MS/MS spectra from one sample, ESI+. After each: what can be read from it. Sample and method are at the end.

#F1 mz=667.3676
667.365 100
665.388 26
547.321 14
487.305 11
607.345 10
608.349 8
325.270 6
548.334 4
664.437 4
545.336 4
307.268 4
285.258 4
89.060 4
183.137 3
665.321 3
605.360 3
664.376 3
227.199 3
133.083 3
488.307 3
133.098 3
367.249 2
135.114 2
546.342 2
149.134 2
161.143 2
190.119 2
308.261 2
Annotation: Neutral losses: C2H4O2 to 607.345, C6H12O6 to 487.305. Small ions: 89.060 C4H9O2+. No formula scored well. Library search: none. RT 403 s.

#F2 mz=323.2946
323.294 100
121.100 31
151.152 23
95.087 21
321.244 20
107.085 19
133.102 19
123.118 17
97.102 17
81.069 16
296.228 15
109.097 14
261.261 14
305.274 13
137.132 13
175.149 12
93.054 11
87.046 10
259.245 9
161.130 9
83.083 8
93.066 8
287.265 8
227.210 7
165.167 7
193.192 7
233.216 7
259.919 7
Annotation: Likely the lipid FA 19:2 ethyl ester (C21H38O2, [M+H]+). RT 400 s.

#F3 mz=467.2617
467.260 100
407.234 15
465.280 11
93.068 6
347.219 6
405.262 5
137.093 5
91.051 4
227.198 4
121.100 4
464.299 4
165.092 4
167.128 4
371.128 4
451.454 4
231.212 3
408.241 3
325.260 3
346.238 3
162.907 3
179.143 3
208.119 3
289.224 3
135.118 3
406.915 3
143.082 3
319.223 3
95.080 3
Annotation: Ion formula probably C23H40NaO8+. RT 392 s.

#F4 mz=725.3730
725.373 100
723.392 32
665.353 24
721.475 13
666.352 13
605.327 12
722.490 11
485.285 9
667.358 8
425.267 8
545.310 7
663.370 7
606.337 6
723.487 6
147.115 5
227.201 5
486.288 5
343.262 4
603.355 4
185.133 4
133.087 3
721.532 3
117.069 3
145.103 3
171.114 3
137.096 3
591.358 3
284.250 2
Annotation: Ion formula probably C35H58NaO14+. A better scan would help confirm this. (p = 0.82). RT 393 s.
Annotated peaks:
117.069 C9H9+
133.087 C6H13O3+
137.096 C9H13O+
185.133 C14H17+
227.201 C14H27O2+
425.267 C25H38NaO4+
485.285 C27H42NaO6+
545.310 C29H46NaO8+
605.327 C31H50NaO10+
663.370 C34H56NaO11+ loss of CH2O3
725.373 C35H58NaO14+ precursor

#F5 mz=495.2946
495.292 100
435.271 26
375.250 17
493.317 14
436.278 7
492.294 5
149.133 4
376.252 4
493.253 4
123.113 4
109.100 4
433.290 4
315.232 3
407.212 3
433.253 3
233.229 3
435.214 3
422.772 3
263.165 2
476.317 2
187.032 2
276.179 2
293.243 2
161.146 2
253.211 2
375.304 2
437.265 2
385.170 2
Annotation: Ion formula probably C25H44NaO8+. A better scan would help confirm this. (p = 0.82). RT 399 s.
Annotated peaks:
109.100 C8H13+
149.133 C11H17+
263.165 C16H23O3+
293.243 C17H34NaO2+
375.250 C21H36NaO4+
433.253 C23H38NaO6+ loss of C2H6O2
433.290 C24H42NaO5+ loss of CH2O3
435.271 C23H40NaO6+ loss of C2H4O2
495.292 C25H44NaO8+ precursor

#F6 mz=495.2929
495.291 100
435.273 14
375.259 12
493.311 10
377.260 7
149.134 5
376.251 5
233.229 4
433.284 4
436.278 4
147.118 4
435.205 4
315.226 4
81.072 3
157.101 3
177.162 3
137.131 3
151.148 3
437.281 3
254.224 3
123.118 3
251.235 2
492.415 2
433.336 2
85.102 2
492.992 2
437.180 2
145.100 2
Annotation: Ion formula probably C25H44NaO8+. A better scan would help confirm this. RT 401 s.

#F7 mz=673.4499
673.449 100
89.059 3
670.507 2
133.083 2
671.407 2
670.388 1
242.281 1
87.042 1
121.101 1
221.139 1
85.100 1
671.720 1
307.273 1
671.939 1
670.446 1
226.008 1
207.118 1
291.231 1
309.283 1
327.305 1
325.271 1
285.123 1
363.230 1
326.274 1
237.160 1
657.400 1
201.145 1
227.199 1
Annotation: Ion formula probably C36H65O11+. A better scan would help confirm this. RT 401 s.

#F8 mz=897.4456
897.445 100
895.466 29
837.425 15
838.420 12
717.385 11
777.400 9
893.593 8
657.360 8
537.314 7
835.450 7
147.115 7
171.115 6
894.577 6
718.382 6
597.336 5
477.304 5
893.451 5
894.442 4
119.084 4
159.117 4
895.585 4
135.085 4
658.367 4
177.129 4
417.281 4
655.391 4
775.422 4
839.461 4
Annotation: Ion formula probably C43H70NaO18+. A better scan would help confirm this. (p = 0.79). RT 391 s.
Annotated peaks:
159.117 C12H15+
537.314 C31H46NaO6+
597.336 C33H50NaO8+
655.391 C31H59O14+
657.360 C35H54NaO10+
658.367 C35H55NaO10+•
897.445 C43H70NaO18+ precursor

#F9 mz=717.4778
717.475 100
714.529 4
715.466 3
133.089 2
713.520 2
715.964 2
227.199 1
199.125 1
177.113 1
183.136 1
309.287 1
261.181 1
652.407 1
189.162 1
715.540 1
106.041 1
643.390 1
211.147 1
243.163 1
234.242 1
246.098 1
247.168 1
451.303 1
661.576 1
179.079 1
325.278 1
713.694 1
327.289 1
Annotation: Ion formula probably C38H69O12+. A better scan would help confirm this. RT 401 s.

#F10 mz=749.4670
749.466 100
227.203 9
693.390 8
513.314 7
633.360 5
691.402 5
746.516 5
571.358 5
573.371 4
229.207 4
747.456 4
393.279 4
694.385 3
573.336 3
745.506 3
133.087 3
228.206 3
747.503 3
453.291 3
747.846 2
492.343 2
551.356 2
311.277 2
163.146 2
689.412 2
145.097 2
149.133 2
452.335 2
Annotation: Composition C36H70NaO14+; not identified further. Another ion of the same compound would help confirm this. RT 400 s.

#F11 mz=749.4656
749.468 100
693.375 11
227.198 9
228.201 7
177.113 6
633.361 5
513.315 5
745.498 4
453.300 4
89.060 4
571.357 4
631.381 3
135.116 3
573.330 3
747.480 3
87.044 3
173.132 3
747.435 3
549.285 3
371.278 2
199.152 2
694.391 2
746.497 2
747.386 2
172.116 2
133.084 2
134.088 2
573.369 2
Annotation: Composition C36H70NaO14+; not identified further. Another ion of the same compound would help confirm this. RT 401 s.

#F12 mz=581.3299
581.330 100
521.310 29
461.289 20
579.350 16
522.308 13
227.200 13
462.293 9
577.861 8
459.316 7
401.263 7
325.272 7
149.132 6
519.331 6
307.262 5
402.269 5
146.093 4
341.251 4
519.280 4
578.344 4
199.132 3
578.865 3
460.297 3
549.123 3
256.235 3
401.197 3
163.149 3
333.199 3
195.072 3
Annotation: Ion formula probably C31H49O10+. A better scan would help confirm this. (p = 0.76). RT 401 s.
Annotated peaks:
149.132 C11H17+
163.149 C12H19+
199.132 C11H19O3+
227.200 C14H27O2+
307.262 C20H35O2+
325.272 C20H37O3+
461.289 C27H41O6+
519.331 C30H47O7+ loss of CH2O3
521.310 C29H45O8+ loss of C2H4O2
581.330 C31H49O10+ precursor

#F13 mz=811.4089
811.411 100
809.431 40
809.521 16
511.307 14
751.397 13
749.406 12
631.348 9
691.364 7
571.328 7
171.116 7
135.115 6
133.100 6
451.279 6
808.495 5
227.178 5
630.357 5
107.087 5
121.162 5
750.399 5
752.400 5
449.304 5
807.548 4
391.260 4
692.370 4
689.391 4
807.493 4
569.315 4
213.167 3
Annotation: Ion formula probably C41H63O16+. A better scan would help confirm this. RT 391 s.

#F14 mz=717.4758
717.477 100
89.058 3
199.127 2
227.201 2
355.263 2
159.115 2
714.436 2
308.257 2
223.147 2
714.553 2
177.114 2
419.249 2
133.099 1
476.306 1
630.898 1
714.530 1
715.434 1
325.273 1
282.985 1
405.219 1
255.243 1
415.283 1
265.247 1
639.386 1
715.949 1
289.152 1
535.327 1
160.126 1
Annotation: Ion formula probably C38H69O12+. A better scan would help confirm this. RT 400 s.

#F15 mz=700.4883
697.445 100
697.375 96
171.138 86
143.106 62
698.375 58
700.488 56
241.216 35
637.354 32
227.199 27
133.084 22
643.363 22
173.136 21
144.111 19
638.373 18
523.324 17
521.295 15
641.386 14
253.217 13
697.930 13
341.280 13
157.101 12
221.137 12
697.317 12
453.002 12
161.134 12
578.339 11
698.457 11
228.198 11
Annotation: Ion formula probably C36H72NNaO8P+. Some main peaks are unassigned, so the spectrum may be mixed. RT 392 s.

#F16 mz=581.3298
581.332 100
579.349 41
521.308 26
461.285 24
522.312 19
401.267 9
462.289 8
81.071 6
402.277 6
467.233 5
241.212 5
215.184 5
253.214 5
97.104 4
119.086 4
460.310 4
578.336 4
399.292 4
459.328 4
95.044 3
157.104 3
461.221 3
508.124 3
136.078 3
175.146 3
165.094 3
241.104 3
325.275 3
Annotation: Ion formula probably C31H49O10+. A better scan would help confirm this. RT 397 s.

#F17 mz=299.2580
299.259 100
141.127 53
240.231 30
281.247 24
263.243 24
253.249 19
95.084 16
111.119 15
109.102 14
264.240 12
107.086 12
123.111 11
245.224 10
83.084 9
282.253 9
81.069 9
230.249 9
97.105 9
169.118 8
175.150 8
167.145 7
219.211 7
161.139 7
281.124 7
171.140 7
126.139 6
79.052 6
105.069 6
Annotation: Composition C18H35O3+; not identified further. RT 397 s.

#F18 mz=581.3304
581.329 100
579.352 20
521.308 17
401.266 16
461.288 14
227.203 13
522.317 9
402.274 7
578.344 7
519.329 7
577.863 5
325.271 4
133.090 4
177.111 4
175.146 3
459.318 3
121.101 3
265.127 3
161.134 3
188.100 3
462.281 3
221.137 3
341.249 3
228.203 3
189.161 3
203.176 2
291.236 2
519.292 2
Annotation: Ion formula probably C31H49O10+. A better scan would help confirm this. RT 401 s.

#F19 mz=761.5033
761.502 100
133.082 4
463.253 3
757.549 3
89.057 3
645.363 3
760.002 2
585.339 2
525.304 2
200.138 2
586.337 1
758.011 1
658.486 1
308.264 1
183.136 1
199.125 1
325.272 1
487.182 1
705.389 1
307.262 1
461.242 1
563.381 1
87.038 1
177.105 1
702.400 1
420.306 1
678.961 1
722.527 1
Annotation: Ion formula probably C40H73O13+. A better scan would help confirm this. RT 399 s.

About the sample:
Organism: Homo sapiens
Mass spectrometer: maXis impact HD
Method: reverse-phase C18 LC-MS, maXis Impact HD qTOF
Material: stool (fecal swab)
Extract: 90% ethanol-water
Data set: American Gut Phase 1 - Metabolomics
